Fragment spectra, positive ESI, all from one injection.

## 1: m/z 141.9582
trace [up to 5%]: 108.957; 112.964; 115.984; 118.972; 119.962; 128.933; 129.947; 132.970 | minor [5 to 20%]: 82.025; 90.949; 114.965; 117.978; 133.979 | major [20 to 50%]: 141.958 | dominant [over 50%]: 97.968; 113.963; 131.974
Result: Likely inorganic or metal-containing ion. Observed at 601 s.

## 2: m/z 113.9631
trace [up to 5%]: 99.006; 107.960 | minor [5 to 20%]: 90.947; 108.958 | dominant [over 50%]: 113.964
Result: Likely iron adduct ion: FeC2H4NO+. This scan alone may not settle the call. Observed at 600 s.

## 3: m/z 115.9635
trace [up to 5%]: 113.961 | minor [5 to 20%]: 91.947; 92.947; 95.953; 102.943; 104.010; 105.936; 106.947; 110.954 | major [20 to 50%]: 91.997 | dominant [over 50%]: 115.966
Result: Likely inorganic or metal-containing ion. This scan alone may not settle the call. Observed at 599 s.

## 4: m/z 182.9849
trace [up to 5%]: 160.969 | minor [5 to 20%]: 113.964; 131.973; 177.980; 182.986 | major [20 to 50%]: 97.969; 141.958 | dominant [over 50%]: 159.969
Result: Likely inorganic or metal-containing ion. Observed at 600 s.

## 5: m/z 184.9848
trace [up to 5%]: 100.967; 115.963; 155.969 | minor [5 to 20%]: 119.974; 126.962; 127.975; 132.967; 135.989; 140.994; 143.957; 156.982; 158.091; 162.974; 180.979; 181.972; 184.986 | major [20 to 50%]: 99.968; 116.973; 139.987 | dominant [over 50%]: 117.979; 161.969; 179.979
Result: Likely inorganic or metal-containing ion. Observed at 597 s.

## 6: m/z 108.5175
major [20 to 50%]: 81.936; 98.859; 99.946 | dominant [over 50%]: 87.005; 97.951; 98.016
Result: Likely inorganic or metal-containing ion. This scan alone may not settle the call. Observed at 600 s.

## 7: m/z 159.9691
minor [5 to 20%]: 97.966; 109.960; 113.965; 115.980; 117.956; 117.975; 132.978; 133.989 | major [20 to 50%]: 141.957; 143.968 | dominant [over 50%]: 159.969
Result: Mass differences fit CO2 to 115.980. Ion formula probably C4H2NO4S+. This scan alone may not settle the call. Observed at 600 s.

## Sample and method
Source: Homo sapiens
Mass spectrometer: maXis
Preparation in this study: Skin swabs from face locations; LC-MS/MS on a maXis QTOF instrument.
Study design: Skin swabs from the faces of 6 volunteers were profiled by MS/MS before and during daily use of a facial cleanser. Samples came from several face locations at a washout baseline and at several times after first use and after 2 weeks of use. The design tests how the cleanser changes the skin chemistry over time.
Material: facial skin swab
Treatment: Colgate facial cleanser
Time: day 14, 0 hours after use
Project: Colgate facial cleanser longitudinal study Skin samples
